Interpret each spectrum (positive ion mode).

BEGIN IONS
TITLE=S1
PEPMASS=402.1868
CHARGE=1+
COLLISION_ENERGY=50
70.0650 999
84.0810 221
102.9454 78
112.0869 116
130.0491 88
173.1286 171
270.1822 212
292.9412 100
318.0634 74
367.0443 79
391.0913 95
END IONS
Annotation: Ranked ion formulas (unconfirmed): C17H28N3O8+, score 0.58. If right, neutral C17H27N3O8, [M+H]+. Under C17H28N3O8+: fragment formulas: 173.1286 C8H17N2O2+, 130.0491 C5H8NO3+, 112.0869 C5H10N3+, 84.0810 C5H10N+, 70.0650 C4H8N+. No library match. tR 12.8 min.

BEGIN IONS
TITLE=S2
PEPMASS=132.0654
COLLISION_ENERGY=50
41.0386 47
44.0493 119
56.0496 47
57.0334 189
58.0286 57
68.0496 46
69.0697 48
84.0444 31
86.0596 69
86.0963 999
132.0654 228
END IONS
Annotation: Ion formula C5H10NO3+; adduct and structure open. Much of the strong signal is not assigned to this ion. The spectrum may be mixed. tR 12.8 min.

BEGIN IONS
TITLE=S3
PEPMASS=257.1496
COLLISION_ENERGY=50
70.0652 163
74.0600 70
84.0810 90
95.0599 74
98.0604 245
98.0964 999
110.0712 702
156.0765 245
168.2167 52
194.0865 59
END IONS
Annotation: Ion formula probably C12H21N2O4+. This scan alone may not settle the call. Confidence 0.88. The spectrum may be mixed. tR 12.8 min.
Assigned peaks: m/z 70.0652 C4H8N+; m/z 74.0600 C3H8NO+; m/z 84.0810 C5H10N+; m/z 95.0599 C5H7N2+; m/z 98.0604 C5H8NO+; m/z 98.0964 C6H12N+

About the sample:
Organism: Escherichia coli
MS platform: Thermo Orbitrap Exploris 240
Run details: strain: clinical isolate; time: 0 h; material: culture supernatant; dose: 4x MIC
Data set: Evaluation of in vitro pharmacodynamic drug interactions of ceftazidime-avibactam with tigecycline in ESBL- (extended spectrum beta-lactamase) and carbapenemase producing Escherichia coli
